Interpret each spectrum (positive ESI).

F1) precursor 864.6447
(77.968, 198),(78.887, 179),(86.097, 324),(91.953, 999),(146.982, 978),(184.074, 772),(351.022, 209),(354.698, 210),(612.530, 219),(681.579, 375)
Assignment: Ion formula C48H92NNaO8P+; adduct and structure open. Another ion of the same compound would help confirm this. Retention 905 s. CE 27.5.

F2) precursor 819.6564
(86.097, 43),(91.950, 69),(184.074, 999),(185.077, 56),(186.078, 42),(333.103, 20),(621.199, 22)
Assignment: C45H92N2O8P+; most likely C45H88NO8P as [M+NH4]+. No structure assigned. The spectrum may be mixed. Retention 908 s. CE 27.5.

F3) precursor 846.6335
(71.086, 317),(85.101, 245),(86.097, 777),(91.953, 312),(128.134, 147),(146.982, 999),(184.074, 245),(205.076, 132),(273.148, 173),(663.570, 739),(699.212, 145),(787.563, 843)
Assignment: C48H90NNaO7P+; most likely C48H90NO7P as [M+Na]+. No structure assigned. Class: Glycerophospholipids. A better scan would help confirm this. Retention 908 s. CE 27.5.

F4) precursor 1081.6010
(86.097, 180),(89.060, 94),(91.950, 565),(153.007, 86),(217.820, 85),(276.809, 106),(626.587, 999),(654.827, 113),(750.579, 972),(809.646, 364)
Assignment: By mass alone: 89.060 C4H9O2+, 86.097 C5H12N+. Retention 909 s. CE 27.5.

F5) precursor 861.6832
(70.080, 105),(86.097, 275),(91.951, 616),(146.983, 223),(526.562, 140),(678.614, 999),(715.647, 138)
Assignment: Likely the lipid SM 44:3;O2 (C49H95N2O6P, [M+Na]+). Another ion of the same compound would help confirm this. Retention 912 s. CE 27.5.

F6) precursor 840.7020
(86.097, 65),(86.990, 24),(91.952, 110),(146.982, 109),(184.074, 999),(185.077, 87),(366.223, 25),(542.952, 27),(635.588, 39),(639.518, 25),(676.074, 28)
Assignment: Likely the lipid SM 44:3;O2 (C49H95N2O6P, [M+H]+). What was isolated is the M+1 isotope of that ion. Retention 912 s. CE 27.5.

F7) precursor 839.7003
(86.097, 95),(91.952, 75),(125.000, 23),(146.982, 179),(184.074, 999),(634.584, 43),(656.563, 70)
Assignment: C49H96N2O6P+; most likely C49H95N2O6P as [M+H]+. No structure assigned. Retention 911 s. CE 27.5.

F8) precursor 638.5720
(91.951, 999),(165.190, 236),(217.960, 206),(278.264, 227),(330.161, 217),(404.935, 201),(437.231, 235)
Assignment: Ion formula probably C39H76NO5+. A better scan would help confirm this. Some main peaks are unassigned, so the spectrum may be mixed. Retention 908 s. CE 27.5.

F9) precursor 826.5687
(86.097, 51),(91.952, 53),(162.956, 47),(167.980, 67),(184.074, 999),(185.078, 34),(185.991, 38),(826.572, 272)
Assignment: Tentatively the lipid PC 36:1 (C44H86NO8P, [M+K]+). Another ion of the same compound would help confirm this. The spectrum may be mixed. Retention 911 s. CE 27.5.

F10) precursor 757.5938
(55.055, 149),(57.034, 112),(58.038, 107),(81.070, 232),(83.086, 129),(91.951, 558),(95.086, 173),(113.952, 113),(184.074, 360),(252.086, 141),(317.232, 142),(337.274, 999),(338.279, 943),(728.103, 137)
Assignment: Ion formula probably C43H83NO7P+. What was isolated is the M+1 isotope of that ion. Retention 911 s. CE 27.5.

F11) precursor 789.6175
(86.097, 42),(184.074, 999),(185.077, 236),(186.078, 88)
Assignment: Likely the lipid PC 36:1 (C44H86NO8P, [M+H]+). What was isolated is the M+1 isotope of that ion. The spectrum may be mixed. Retention 911 s. CE 27.5.

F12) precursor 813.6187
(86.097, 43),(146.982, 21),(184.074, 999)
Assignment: Lipid PC 38:3 (C46H86NO8P, [M+H]+); chains and positions are not fixed. What was isolated is the M+1 isotope of that ion. The spectrum may be mixed. Retention 911 s. CE 27.5.

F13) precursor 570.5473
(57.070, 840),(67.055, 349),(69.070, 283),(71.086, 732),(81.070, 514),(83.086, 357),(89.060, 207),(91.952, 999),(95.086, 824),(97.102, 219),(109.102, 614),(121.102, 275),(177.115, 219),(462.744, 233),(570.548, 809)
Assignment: By mass alone: 109.102 C8H13+, 95.086 C7H11+, 81.070 C6H9+, 71.086 C5H11+, 57.070 C4H9+. Retention 905 s. CE 27.5.

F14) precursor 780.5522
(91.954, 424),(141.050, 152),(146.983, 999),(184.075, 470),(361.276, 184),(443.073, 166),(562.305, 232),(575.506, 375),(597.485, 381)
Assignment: Tentatively the lipid PC 34:2 (C42H80NO8P, [M+Na]+). Another ion of the same compound would help confirm this. Retention 908 s. CE 27.5.

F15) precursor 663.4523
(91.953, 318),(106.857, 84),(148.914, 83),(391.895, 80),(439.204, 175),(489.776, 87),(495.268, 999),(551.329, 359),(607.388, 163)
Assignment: [M+H]+ of C42H63O4P; best candidate, uncertain: Tris(2,4-di-tert-butylphenyl)phosphate, CC(C)(C)c1ccc(OP(=O)(Oc2ccc(C(C)(C)C)cc2C(C)(C)C)Oc2ccc(C(C)(C)C)cc2C(C)(C)C)c(C(C)(C)C)c1. A better scan would help confirm this. Retention 905 s. CE 27.5.
Ranked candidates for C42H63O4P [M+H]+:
Tris(2,4-di-tert-butylphenyl)phosphate, CC(C)(C)c1ccc(OP(=O)(Oc2ccc(C(C)(C)C)cc2C(C)(C)C)Oc2ccc(C(C)(C)C)cc2C(C)(C)C)c(C(C)(C)C)c1 (64%)
tris(3,5-ditert-butylphenyl) phosphate, CC(C)(C)c1cc(OP(=O)(Oc2cc(C(C)(C)C)cc(C(C)(C)C)c2)Oc2cc(C(C)(C)C)cc(C(C)(C)C)c2)cc(C(C)(C)C)c1 (6%)
something else (30%)

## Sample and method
Source: Mus musculus
Mass spectrometer: Thermo Q Exactive Orbitrap
Treatment: vehicle
Material: blood plasma
Medium: high-fat diet
This injection: sample source: Plasma; chromatography: Reversed phase; Thermo Acclaim C30 (150 x 2.1mm,3um); diet: HFD
Study: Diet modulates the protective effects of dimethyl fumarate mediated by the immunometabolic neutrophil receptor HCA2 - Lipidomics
